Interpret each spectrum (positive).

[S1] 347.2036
163.0727:999[C6H7N6+] 177.0883:164[C7H9N6+] 207.0990:76 209.1146:100 239.1251:425
Assignment: [M+H]+ of C13H26N6O5; best candidate, uncertain: COCNc1nc(N(COC)COC)nc(N(COC)COC)n1. Class: Triazines. Estimated probability 0.69. Eluted at 4.2 min.
Ranked candidates for C13H26N6O5 [M+H]+: COCNc1nc(N(COC)COC)nc(N(COC)COC)n1, p=0.69 | other, p=0.31

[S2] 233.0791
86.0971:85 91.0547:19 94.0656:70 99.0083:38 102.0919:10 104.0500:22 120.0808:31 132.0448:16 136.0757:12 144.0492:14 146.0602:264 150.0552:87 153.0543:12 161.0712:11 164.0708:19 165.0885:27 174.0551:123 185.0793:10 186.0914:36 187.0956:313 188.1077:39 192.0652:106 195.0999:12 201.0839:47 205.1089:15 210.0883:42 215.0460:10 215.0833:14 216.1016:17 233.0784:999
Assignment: Low-mass fragments fit 104.0500 C7H6N+, 99.0083 C4H3O3+, 94.0656 C6H8N+, 91.0547 C7H7+, 86.0971 C5H12N+. Eluted at 4.3 min.

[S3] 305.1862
86.0971:68[C5H12N+] 98.0606:108[C5H8NO+] 102.0554:82[C4H8NO2+] 112.0761:226[C6H10NO+] 112.1125:230[C7H14N+] 120.0811:278[C8H10N+] 126.0552:54[C6H8NO2+] 130.1229:45[C7H16NO+] 140.0707:132[C7H10NO2+] 146.0966:103[C10H12N+] 158.1177:999[C8H16NO2+] 305.1865:119[C17H25N2O3+ precursor]
Assignment: The ion is C17H25N2O3+. This scan alone may not settle the call. Estimated probability 0.97. Eluted at 4.3 min.
Ranked candidates for C17H24N2O3 [M+H]+: CC(C)CC(NC(C)C(=O)N1CCc2ccccc21)C(=O)O (in silico), p=0.07 | Ethylaminobenzylmethylcarbonyl group, CCCCC(C(=O)O)N1CCNC(Cc2ccccc2)C1=O, p=0.06 | other, p=0.87

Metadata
MS platform: Q Exactive
Method: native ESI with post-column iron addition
Medium: iron-free medium
Run type: medium control
Extract: PPL SPE, acidified to pH 2
Data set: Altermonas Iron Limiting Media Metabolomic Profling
